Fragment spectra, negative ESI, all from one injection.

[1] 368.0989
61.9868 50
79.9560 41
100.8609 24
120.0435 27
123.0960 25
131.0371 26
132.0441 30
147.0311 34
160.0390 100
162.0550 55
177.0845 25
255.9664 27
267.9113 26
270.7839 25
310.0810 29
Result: Ion formula probably C16H18NO9-. It comes off at 2.8 min. Energy setting: 60.

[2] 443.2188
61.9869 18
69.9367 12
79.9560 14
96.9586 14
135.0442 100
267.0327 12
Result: Ion formula probably C24H31N2O6-. It comes off at 3.6 min. Energy setting: 60.

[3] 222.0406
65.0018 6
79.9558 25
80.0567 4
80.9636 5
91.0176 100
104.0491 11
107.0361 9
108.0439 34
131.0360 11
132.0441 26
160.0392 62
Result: Ion formula probably C10H8NO5-. Another ion of the same compound would help confirm this. It comes off at 2.7 min. Energy setting: 60.

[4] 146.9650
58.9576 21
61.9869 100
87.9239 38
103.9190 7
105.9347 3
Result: Reads as inorganic or metal-containing ion. Confidence 0.80. The spectrum may be mixed. It comes off at 4.0 min. Energy setting: 60.

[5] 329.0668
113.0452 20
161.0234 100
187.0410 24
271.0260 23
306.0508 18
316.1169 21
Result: Ion formula probably C17H13O7-. The spectrum may be mixed. It comes off at 4.3 min. Energy setting: 60.

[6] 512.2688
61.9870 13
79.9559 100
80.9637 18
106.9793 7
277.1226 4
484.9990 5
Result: Ion formula probably C26H42NO7S-. The call may need more than this one scan. It comes off at 3.7 min. Energy setting: 60.

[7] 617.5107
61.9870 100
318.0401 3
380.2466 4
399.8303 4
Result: Reads as inorganic or metal-containing ion. Confidence 0.65. It comes off at 10.6 min. Energy setting: 60.

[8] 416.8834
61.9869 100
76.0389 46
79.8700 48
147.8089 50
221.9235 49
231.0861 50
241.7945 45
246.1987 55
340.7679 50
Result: Reads as inorganic or metal-containing ion. Confidence 0.65. It comes off at 1.2 min. Energy setting: 60.

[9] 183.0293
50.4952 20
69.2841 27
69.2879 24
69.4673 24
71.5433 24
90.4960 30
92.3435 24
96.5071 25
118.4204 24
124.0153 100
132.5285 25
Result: Ion formula probably C8H7O5-. A better scan would help confirm this. Some main peaks are unassigned, so the spectrum may be mixed. It comes off at 3.0 min. Energy setting: 60.

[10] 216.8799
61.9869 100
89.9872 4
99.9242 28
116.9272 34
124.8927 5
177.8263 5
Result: Reads as inorganic or metal-containing ion. Confidence 0.65. It comes off at 9.3 min. Energy setting: 60.

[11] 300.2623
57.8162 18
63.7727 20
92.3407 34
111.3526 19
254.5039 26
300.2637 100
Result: Ion formula probably C18H35O3-. The selected precursor is its M+1 isotope peak. It comes off at 8.9 min. Energy setting: 60.

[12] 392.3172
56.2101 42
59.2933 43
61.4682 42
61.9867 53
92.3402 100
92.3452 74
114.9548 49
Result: Ion formula probably C24H42NO3-. A better scan would help confirm this. Some main peaks are unassigned, so the spectrum may be mixed. It comes off at 10.4 min. Energy setting: 60.

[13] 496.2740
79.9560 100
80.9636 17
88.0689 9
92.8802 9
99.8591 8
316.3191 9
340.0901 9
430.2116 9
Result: Ion formula probably C26H42NO6S-. It comes off at 4.0 min. Energy setting: 60.

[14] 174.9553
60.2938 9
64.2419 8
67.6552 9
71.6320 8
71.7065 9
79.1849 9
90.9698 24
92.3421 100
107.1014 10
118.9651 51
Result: Reads as inorganic or metal-containing ion. A better scan would help confirm this. Confidence 0.78. It comes off at 4.4 min. Energy setting: 60.

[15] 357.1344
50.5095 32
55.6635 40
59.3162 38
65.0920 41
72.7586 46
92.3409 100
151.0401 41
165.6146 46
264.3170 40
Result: Ion formula C20H21O6-; adduct and structure open. Some main peaks are unassigned, so the spectrum may be mixed. It comes off at 4.3 min. Energy setting: 60.

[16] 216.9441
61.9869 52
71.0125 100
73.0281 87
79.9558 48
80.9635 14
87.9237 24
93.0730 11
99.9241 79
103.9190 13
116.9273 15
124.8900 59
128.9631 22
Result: Reads as inorganic or metal-containing ion. Confidence 0.80. It comes off at 2.6 min. Energy setting: 60.

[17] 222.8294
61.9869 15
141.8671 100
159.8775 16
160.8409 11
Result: Reads as inorganic or metal-containing ion. Confidence 0.80. It comes off at 8.4 min. Energy setting: 60.

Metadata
Organism or sample type: Rattus norvegicus
Instrument: Thermo Q Exactive Orbitrap
Preparation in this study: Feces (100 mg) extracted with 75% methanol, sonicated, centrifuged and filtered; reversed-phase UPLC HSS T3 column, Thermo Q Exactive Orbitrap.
Treatment: normal saline (CCl4 model control)
Time: 2 weeks
Health: CCl4-induced liver fibrosis
Material: feces
Data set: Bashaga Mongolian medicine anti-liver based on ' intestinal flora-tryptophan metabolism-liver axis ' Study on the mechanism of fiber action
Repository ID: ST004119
